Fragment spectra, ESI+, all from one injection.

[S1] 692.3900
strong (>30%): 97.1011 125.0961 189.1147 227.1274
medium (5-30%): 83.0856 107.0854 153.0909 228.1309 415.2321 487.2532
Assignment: Tentative composition C33H58NO14+. This scan alone may not settle the call. RT = 4.6 min.
Peaks: m/z 83.0856 C6H11+; m/z 97.1011 C7H13+; m/z 107.0854 C8H11+; m/z 153.0909 C9H13O2+; m/z 227.1274 C12H19O4+; m/z 415.2321 C21H35O8+; m/z 487.2532 C24H39O10+

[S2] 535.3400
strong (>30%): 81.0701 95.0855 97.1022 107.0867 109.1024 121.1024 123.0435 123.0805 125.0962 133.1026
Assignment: Low-mass fragments fit 121.1024 C9H13+, 109.1024 C8H13+, 107.0867 C8H11+, 97.1022 C7H13+, 95.0855 C7H11+, 81.0701 C6H9+. No formula scored well. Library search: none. RT = 4.6 min

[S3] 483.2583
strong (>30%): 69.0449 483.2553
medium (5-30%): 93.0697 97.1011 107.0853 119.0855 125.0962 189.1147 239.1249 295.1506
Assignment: Tentative composition C23H40NaO9+. This ion alone may not settle the call. RT = 4.8 min.
Peaks: m/z 93.0697 C7H9+; m/z 97.1011 C7H13+; m/z 107.0853 C8H11+; m/z 119.0855 C9H11+; m/z 239.1249 C11H20NaO4+; m/z 295.1506 C14H24NaO5+; m/z 483.2553 C23H40NaO9+ precursor

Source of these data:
Source: Homo sapiens
Instrument: Q Exactive
Preparation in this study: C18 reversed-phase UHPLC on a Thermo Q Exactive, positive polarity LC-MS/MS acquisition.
Material: feces
Method: C18 RP-UHPLC, positive mode, Q Exactive
Project: ONR HumanStudy
